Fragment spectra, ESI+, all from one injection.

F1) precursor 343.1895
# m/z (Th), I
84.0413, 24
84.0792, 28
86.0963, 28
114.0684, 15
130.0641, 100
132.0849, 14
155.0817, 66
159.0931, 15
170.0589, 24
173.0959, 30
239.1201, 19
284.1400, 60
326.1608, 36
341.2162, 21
Likely formula C17H22N6O2 ([M+H]+, ion C17H23N6O2+). This scan alone may not settle the call. Estimated probability 0.82. RT 59 s.
Possible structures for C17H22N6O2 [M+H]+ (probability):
- NC(N)=NCCCC1NC(=O)C(Cc2c[nH]c3ccccc23)NC1=O 0.49
- other 0.51
Assigned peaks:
- 86.0963 C5H12N+
- 130.0641 C9H8N+
- 155.0817 C7H11N2O2+
- 170.0589 C11H8NO+
- 173.0959 C12H13O+
- 284.1400 C16H18N3O2+
- 326.1608 C17H20N5O2+

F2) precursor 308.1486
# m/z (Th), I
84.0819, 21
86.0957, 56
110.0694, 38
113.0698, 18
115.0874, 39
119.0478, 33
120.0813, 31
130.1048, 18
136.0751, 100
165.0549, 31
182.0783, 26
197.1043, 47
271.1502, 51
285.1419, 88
Ion formula probably C16H22NO5+. This scan alone may not settle the call. RT 59 s.

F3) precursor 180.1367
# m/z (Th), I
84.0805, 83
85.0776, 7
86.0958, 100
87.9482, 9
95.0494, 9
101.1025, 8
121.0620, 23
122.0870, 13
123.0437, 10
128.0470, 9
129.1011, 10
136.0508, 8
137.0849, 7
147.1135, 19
Ion formula probably C11H18NO+. This scan alone may not settle the call. Estimated probability 0.67. RT 60 s.
Assigned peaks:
- 84.0805 C5H10N+
- 86.0958 C5H12N+
- 95.0494 C6H7O+

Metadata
Study organism: Homo sapiens
Mass spectrometer: maXis
Sample: method: C18 reverse phase, positive ESI, maXis Impact HD; extract: SPE, 100% methanol elution; medium: reinforced clostridial medium; strain: Capnocytophaga ochracea F0287; material: culture supernatant; setting: aerobic
Data set: HMP cultures full set
Keywords: bacteria, cultures, gut
